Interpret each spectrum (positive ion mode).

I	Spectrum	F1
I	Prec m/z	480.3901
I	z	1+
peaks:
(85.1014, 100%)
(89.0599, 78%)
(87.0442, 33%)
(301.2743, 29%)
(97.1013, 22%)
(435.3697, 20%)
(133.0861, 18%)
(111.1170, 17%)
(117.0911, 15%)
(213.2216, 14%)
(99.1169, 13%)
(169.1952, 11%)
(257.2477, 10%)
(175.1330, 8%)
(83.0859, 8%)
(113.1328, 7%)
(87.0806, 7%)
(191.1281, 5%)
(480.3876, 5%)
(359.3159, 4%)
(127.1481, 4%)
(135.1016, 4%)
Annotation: Ion C25H54NO7+, likely [M+NH4]+ of C25H50O7; structure open. Elutes at 7.7 min.
Peaks:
83.0859 = C6H11+
85.1014 = C6H13+
87.0442 = C4H7O2+
87.0806 = C5H11O+
97.1013 = C7H13+
99.1169 = C7H15+
111.1170 = C8H15+
113.1328 = C8H17+
117.0911 = C6H13O2+
169.1952 = C12H25+
175.1330 = C9H19O3+
191.1281 = C9H19O4+
213.2216 = C14H29O+
257.2477 = C16H33O2+
301.2743 = C18H37O3+
359.3159 = C21H43O4+
435.3697 = C24H51O6+ loss of CH3NO
480.3876 = precursor

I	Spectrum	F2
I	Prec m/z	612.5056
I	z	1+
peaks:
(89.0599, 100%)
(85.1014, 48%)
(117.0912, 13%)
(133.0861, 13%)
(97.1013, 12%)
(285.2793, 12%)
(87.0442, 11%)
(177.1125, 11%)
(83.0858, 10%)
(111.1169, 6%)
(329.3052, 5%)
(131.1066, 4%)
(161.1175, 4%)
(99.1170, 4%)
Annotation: Ion C32H70NO9+, likely [M+NH4]+ of C32H66O9; structure open. Elutes at 7.7 min.
Possible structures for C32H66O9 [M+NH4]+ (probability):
9% CCCCCCCCCCCCCCOCCOCCOCCOCCOCCOCCOCCOCCOCC (in silico)
7% CCCCCCCCCCCCCCCCOCCOCCOCCOCCOCCOCCOCCOCCO
6% CCCCCCCCCCCCCCOCC(C)OCC(C)OCCOCCOCCOCCOCCOCCO
78% not listed
Peaks:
83.0858 = C6H11+
85.1014 = C6H13+
87.0442 = C4H7O2+
97.1013 = C7H13+
111.1169 = C8H15+
117.0912 = C6H13O2+
131.1066 = C7H15O2+
285.2793 = C18H37O2+
329.3052 = C20H41O3+

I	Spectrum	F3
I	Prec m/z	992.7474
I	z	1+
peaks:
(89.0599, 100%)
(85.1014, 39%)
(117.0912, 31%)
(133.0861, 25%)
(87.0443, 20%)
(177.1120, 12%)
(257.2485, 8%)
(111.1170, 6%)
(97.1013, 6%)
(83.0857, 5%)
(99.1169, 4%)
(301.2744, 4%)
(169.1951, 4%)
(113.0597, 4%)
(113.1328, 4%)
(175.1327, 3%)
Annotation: Tentatively CCCCCCCCCCCCCCCCCCOCCOCCOCCOCCOCCOCCOCCOCCOCCOCCOCCOCCOCCOCCOCCOCCO or a related isomer (C50H102O17, [M+NH4]+). Elutes at 7.7 min.
Possible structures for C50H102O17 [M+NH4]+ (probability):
51% CCCCCCCCCCCCCCCCCCOCCOCCOCCOCCOCCOCCOCCOCCOCCOCCOCCOCCOCCOCCOCCOCCO
4% CC(C)CCCCCCCCCCCCCCCOCCOCCOCCOCCOCCOCCOCCOCCOCCOCCOCCOCCOCCOCCOCCOCCO
45% not listed
Peaks:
83.0857 = C6H11+
85.1014 = C6H13+
87.0443 = C4H7O2+
89.0599 = C4H9O2+
97.1013 = C7H13+
99.1169 = C7H15+
111.1170 = C8H15+
113.0597 = C6H9O2+
117.0912 = C6H13O2+
133.0861 = C6H13O3+
169.1951 = C12H25+
177.1120 = C8H17O4+
257.2485 = C16H33O2+
301.2744 = C18H37O3+

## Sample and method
Source given for the study: Homo sapiens
Instrument: Q Exactive
Preparation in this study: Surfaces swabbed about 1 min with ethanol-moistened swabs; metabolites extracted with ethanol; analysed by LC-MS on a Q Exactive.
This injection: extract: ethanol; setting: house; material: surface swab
Data set: Homechem LCMS data
MassIVE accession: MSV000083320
